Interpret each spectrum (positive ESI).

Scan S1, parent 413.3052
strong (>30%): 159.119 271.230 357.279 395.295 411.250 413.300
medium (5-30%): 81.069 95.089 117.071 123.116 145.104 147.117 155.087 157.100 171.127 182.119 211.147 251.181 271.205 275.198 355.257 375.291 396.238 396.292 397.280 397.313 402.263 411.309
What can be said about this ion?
Losses from the precursor: H2O to 395.295. By mass alone: 117.071 C9H9+. Observed at 6.0 min.

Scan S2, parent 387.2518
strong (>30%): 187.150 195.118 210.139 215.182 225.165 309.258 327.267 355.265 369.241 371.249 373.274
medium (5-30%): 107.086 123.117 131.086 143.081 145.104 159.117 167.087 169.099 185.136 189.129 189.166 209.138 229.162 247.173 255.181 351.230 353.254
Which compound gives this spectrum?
Ion formula C24H35O4+; adduct and structure open. A better scan would help confirm this. Estimated probability 0.91. Observed at 5.8 min.
Structure candidates, most likely first: 17% Bufalin, CC12CCC(O)CC1CCC1C2CCC2(C)C(c3ccc(=O)oc3)CCC12O as [M+H]+; 6% 3,12-Dioxo-5beta-chol-14-en-24-oic Acid, CC(CCC(=O)O)C1CC=C2C3CCC4CC(=O)CCC4(C)C3CC(=O)C21C as [M+H]+; 4% 3,12-Dioxo-5beta-chol-8(14)-en-24-oic Acid, CC(CCC(=O)O)C1CCC2=C3CCC4CC(=O)CCC4(C)C3CC(=O)C21C as [M+H]+; 4% 12alpha-hydroxy-3-oxochola-4,6-dien-24-oate, CC(CCC(=O)O)C1CCC2C3C=CC4=CC(=O)CCC4(C)C3CC(O)C12C as [M+H]+; 3% CC(CCC(=O)O)C1CCC2C3C(O)CC4CC(O)CCC4(C)C3C(=O)C(O)C12C as [M+H-2H2O]+; 66% something else
Fragment ions: 369.241: C24H33O3+ loss of H2O; 351.230: C24H31O2+ loss of 2 H2O; 309.258: C23H33+ loss of CH2O4; 247.173: C16H23O2+; 225.165: C17H21+; 215.182: C16H23+; 195.118: C15H15+; 189.166: C14H21+; 189.129: C13H17O+; 187.150: C14H19+; 167.087: C13H11+; 159.117: C12H15+; 131.086: C10H11+; 123.117: C9H15+; 107.086: C8H11+

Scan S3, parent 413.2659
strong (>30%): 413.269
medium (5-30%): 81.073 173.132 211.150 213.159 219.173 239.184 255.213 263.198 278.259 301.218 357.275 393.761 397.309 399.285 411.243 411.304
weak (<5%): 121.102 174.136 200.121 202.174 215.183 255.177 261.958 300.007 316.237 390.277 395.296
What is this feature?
Ion formula C24H38NaO4+; adduct and structure open. This ion alone may not settle the call. Observed at 5.8 min.

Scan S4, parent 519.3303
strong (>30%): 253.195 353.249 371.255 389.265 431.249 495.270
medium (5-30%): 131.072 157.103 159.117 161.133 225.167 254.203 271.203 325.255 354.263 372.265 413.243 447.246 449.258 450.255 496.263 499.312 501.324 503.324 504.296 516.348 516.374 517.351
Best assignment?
Tentative composition C30H47O7+. A better scan would help confirm this. Observed at 6.1 min.

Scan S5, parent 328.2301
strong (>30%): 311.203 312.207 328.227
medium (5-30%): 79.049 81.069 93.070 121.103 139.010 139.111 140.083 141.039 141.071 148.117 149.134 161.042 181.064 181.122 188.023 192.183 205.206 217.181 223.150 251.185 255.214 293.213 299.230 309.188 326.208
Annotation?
Tentative composition C18H34NO2S+. A better scan would help confirm this. Estimated probability 0.68. Observed at 6.1 min.
Fragment ions: 311.203: C18H31O2S+ loss of NH3; 255.214: C16H31S+ loss of C2H3NO2; 251.185: C16H27S+ loss of C2H7NO2; 181.122: C11H17O2+; 161.042: C10H9S+; 149.134: C11H17+; 148.117: C7H18NS+; 141.071: C11H9+; 141.039: C7H9OS+; 139.111: C9H15O+; 121.103: C9H13+; 93.070: C7H9+; 81.069: C6H9+

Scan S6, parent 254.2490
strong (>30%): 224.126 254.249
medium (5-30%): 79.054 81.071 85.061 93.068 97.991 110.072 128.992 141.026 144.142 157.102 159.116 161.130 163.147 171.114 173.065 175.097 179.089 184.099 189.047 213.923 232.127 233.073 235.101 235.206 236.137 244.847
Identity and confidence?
Tentative composition C16H32NO+. A better scan would help confirm this. Much of the strong signal is not assigned to this ion. Observed at 6.0 min.

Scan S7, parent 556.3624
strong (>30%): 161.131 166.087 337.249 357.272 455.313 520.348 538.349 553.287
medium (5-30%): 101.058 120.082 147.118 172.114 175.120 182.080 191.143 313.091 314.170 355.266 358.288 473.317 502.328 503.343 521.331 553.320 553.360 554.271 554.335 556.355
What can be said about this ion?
Ion formula C33H50NO6+; adduct and structure open. A better scan would help confirm this. Estimated probability 0.96. Observed at 5.7 min.
Fragment ions: 521.331: C33H45O5+ loss of H2O + NH3; 520.348: C33H46NO4+ loss of 2 H2O; 355.266: C24H35O2+; 191.143: C13H19O+; 172.114: C12H14N+; 166.087: C9H12NO2+; 147.118: C11H15+; 120.082: C8H10N+

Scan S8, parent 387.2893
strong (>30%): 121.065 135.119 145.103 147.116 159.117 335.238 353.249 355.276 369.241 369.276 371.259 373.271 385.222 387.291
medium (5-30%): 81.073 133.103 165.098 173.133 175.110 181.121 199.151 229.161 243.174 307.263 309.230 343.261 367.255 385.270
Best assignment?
Tentative composition C25H39O3+. Estimated probability 0.75. Observed at 6.1 min.
Structure candidates, most likely first: 30% COC(=O)CCC(C)C1CCC2C3=CCC4CC(=O)CCC4(C)C3CCC21C as [M+H]+; 8% COC(=O)CCC(C)C1CCC2C3CC(=O)C4CC=CCC4(C)C3CCC12C as [M+H]+; 8% COC(=O)CCC(C)C1CCC2C3C(=O)CC4CC=CCC4(C)C3CCC12C as [M+H]+; 4% COC(=O)CCC(C)C1CCC2C3CC(=O)C4CC(O)CCC4(C)C3CCC12C as [M+H-H2O]+; 3% COC(=O)CCC(C)C1CCC2C3CCC4CC(=O)CCC4(C)C3CC(O)C12C as [M+H-H2O]+; 47% something else
Fragment ions: 387.291: precursor; 371.259: C24H35O3+ loss of CH4; 353.249: C24H33O2+ loss of CH6O; 335.238: C24H31O+ loss of CH8O2; 307.263: C20H35O2+ loss of C5H4O; 243.174: C17H23O+; 229.161: C16H21O+; 199.151: C15H19+; 173.133: C13H17+; 159.117: C12H15+; 147.116: C11H15+; 145.103: C11H13+; 135.119: C10H15+; 133.103: C10H13+; 121.065: C8H9O+

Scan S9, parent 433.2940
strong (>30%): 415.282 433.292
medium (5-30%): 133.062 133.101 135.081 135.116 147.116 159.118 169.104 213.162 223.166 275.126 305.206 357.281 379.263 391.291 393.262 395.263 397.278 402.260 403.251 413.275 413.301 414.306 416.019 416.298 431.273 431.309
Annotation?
Tentative composition C26H41O5+. This ion alone may not settle the call. Observed at 6.0 min.

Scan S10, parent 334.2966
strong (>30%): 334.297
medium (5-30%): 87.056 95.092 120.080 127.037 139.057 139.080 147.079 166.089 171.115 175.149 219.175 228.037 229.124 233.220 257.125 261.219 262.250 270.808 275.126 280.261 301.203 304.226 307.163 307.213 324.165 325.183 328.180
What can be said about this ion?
Tentative composition C18H40NO4+. A better scan would help confirm this. Observed at 6.1 min.

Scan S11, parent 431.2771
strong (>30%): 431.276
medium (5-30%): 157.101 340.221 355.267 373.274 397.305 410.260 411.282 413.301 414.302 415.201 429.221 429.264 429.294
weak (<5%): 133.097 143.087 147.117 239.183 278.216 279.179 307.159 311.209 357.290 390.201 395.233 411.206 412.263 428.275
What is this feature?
Ion formula C24H40NaO5+; adduct and structure open. A better scan would help confirm this. Observed at 5.8 min.

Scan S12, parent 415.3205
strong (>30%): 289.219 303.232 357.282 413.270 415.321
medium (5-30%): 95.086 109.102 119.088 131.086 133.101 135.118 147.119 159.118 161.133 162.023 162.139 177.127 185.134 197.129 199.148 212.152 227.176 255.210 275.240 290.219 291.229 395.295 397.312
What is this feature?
Tentative composition C27H43O3+. Likely class: Steroids and steroid derivatives. Estimated probability 0.67. Observed at 6.1 min.
Fragment ions: 415.321: precursor; 397.312: C27H41O2+ loss of H2O; 357.282: C24H37O2+ loss of C3H6O; 303.232: C20H31O2+; 289.219: C19H29O2+; 275.240: C19H31O+; 255.210: C19H27+; 199.148: C15H19+; 185.134: C14H17+; 177.127: C12H17O+; 161.133: C12H17+; 159.118: C12H15+; 147.119: C11H15+; 135.118: C10H15+; 133.101: C10H13+; 131.086: C10H11+; 109.102: C8H13+; 95.086: C7H11+

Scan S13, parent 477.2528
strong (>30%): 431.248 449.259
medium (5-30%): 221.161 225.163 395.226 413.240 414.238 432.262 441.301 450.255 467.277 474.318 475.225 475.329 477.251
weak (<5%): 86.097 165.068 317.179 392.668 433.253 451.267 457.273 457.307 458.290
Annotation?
Losses from the precursor: CO to 449.259, CH2O2 to 431.248, CH2O2 + H2O to 413.240. Tentative formulas, best first: C32H33N2O2+ 0.22. Observed at 5.9 min.

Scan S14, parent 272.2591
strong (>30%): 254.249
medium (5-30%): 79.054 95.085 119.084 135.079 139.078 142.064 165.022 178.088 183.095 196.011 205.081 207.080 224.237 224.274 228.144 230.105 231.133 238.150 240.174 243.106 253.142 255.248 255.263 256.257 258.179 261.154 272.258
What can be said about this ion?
C16H34NO2+; most likely C16H33NO2 as [M+H]+. No structure assigned. Estimated probability 0.81. Observed at 6.1 min.
Fragment ions: 272.258: precursor; 254.249: C16H32NO+ loss of H2O; 224.237: C15H30N+ loss of CH4O2; 95.085: C7H11+; 79.054: C6H7+

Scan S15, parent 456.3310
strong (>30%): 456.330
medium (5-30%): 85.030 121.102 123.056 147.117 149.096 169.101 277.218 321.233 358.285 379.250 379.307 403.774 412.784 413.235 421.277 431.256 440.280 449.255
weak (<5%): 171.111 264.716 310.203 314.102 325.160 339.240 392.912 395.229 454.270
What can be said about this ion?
Tentative composition C25H46NO6+. A better scan would help confirm this. Observed at 6.0 min.

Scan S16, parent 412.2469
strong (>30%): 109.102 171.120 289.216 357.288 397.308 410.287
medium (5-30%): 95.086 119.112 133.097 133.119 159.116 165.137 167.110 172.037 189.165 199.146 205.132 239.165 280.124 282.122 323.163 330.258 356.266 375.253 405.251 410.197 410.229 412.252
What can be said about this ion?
Tentative composition C18H39NO7P+. A better scan would help confirm this. Observed at 6.1 min.

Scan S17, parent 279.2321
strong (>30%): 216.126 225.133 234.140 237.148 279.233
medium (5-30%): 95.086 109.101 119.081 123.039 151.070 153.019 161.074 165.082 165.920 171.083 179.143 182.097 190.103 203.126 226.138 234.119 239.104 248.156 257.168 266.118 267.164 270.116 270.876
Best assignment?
Ion formula C18H31O2+; adduct and structure open. A better scan would help confirm this. Much of the strong signal is not assigned to this ion. Observed at 6.0 min.

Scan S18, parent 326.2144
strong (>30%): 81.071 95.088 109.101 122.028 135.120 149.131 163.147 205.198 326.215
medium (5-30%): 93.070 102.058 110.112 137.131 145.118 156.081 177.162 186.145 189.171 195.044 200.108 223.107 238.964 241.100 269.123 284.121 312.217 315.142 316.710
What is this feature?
Ion formula C18H32NO2S+; adduct and structure open. A better scan would help confirm this. Observed at 6.1 min.

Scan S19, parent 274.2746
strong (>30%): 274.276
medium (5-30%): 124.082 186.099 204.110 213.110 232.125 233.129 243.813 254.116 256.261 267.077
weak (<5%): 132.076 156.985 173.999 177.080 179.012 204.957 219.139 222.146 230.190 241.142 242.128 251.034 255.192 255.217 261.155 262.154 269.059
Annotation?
Tentative composition C16H36NO2+. Observed at 5.7 min.

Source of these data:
Organism: Mus musculus
Instrument: maXis
Preparation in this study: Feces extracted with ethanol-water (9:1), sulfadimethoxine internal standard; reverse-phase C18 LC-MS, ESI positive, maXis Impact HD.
Material: feces
Genotype: Cd8a knockout
Treatment: high-fat diet
Time: 6 months
Method: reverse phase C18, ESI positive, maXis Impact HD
Antibiotics: none
Health: FVB NASH driven HCC, CD8ko
Extract: ethanol-water (9:1)
Strain: B6
Data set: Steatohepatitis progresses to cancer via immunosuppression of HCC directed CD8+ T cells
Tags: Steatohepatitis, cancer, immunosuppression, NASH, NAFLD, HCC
